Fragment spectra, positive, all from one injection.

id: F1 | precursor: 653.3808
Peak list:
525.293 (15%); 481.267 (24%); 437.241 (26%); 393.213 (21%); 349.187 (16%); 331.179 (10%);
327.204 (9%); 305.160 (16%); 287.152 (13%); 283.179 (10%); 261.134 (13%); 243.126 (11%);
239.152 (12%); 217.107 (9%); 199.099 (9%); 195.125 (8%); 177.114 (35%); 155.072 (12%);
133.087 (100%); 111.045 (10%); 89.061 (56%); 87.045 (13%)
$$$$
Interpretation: By mass alone: 111.045 C6H7O2+, 89.061 C4H9O2+, 87.045 C4H7O2+. Often a marker: 89.061 (polyethylene glycol unit); isomers are possible. Observed at 3.9 min.

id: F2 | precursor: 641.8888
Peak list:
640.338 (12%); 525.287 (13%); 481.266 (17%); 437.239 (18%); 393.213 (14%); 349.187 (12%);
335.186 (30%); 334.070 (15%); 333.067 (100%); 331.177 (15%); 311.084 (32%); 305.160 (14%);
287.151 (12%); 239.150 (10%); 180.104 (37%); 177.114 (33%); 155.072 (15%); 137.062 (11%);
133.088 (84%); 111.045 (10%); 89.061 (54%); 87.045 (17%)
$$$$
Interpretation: By mass alone: 89.061 C4H9O2+, 87.045 C4H7O2+. Often a marker: 89.061 (polyethylene glycol unit); isomers are possible. Observed at 3.9 min.

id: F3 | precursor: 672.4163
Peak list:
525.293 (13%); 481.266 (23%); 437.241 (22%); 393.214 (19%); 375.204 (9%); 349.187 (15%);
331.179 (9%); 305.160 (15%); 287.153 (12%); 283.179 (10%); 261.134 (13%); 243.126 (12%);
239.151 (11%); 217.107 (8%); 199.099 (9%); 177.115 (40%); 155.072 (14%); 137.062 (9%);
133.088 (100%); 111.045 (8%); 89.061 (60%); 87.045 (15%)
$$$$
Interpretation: By mass alone: 89.061 C4H9O2+, 87.045 C4H7O2+. Often a marker: 89.061 (polyethylene glycol unit); isomers are possible. Candidate ion formulas, none certain: C35H64NO7P2+ (100% of fragment height). Observed at 3.9 min.

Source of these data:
Organism: Homo sapiens
MS platform: impact
Study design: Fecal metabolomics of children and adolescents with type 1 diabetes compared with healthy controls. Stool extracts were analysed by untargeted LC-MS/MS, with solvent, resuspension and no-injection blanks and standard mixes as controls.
Sample metadata: method: C18 reverse phase, positive ESI, Bruker Maxis Impact; material: feces; clinical group: type 1 diabetes; extract: methanol-water (1:1)
Project: SEED Grants - - Fecal
MassIVE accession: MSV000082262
